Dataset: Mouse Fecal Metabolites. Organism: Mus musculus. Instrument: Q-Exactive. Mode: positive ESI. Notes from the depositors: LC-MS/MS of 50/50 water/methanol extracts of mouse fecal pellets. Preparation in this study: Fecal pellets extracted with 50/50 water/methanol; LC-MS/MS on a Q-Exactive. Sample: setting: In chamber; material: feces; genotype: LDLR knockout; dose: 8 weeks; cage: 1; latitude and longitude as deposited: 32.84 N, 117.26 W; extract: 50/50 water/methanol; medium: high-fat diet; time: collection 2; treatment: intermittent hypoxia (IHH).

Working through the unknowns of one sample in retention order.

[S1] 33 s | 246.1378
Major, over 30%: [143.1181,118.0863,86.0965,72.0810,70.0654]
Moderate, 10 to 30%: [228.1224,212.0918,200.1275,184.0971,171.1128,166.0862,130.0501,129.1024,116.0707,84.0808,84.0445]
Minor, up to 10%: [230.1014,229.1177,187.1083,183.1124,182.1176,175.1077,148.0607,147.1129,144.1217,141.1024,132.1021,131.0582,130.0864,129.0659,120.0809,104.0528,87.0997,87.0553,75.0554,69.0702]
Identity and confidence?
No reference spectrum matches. Formula: undetermined. Fragments with one fitting formula: 87.0553 C3H7N2O+, 86.0965 C5H12N+, 84.0808 C5H10N+, 84.0445 C4H6NO+, 75.0554 C2H7N2O+, 72.0810 C4H10N+, 70.0654 C4H8N+, 69.0702 C5H9+.

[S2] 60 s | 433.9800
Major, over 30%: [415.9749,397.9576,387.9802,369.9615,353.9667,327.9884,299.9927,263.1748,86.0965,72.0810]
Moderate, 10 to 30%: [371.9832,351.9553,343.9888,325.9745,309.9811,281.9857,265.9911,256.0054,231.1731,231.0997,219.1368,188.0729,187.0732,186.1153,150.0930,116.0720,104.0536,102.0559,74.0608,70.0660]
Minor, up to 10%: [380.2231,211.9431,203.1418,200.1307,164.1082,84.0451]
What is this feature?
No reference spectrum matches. Formula: undetermined. Losses from the precursor: 2 H2O to 397.9576. Fragments with one fitting formula: 102.0559 C4H8NO2+, 86.0965 C5H12N+, 84.0451 C4H6NO+, 74.0608 C3H8NO+, 72.0810 C4H10N+, 70.0660 C4H8N+.

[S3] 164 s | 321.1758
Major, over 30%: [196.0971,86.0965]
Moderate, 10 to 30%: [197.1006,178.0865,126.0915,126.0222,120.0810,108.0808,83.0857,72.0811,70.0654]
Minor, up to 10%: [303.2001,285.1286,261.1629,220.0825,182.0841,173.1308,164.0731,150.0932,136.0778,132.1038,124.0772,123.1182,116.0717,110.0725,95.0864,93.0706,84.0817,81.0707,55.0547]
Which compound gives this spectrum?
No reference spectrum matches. Formula: undetermined. Fragments with one fitting formula: 120.0810 C8H10N+, 108.0808 C7H10N+, 95.0864 C7H11+, 86.0965 C5H12N+, 84.0817 C5H10N+, 83.0857 C6H11+, 72.0811 C4H10N+, 70.0654 C4H8N+, 55.0547 C4H7+.

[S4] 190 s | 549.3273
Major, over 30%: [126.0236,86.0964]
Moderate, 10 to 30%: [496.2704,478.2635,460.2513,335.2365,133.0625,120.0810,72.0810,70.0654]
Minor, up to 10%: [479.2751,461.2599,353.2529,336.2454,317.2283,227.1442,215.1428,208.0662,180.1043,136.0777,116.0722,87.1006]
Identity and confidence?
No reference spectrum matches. Formula: undetermined. Fragments with one fitting formula: 120.0810 C8H10N+, 86.0964 C5H12N+, 72.0810 C4H10N+, 70.0654 C4H8N+.

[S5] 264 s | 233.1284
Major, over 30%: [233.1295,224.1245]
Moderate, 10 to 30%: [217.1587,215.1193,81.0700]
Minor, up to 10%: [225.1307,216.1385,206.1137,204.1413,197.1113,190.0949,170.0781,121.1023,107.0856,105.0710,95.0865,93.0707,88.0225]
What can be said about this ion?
The ion is C13H17N2O2+. A better scan would help confirm this.

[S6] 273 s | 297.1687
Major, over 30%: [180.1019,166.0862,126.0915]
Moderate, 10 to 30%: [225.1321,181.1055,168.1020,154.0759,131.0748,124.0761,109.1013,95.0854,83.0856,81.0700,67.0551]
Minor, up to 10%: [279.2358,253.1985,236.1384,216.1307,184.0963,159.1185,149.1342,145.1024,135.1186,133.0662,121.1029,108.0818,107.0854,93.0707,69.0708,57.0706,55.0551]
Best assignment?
Ion formula probably C14H26NaO5+. The call may need more than this one scan. Some main peaks are unassigned, so the spectrum may be mixed.

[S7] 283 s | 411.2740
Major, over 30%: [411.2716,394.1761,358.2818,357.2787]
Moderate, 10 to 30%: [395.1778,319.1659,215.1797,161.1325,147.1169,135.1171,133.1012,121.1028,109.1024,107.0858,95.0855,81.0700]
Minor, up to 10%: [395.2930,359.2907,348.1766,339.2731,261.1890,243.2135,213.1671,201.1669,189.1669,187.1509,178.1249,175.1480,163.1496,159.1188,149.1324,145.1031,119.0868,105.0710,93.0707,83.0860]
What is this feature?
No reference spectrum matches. Formula: undetermined. Fragments with one fitting formula: 161.1325 C12H17+, 149.1324 C11H17+, 147.1169 C11H15+, 135.1171 C10H15+, 133.1012 C10H13+, 107.0858 C8H11+, 95.0855 C7H11+, 93.0707 C7H9+, 83.0860 C6H11+, 81.0700 C6H9+.

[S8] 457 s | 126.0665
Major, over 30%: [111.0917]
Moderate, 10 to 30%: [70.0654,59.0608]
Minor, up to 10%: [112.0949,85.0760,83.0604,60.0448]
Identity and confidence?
Ion formula probably C5H8N3O+. A better scan would help confirm this. Some main peaks are unassigned, so the spectrum may be mixed.
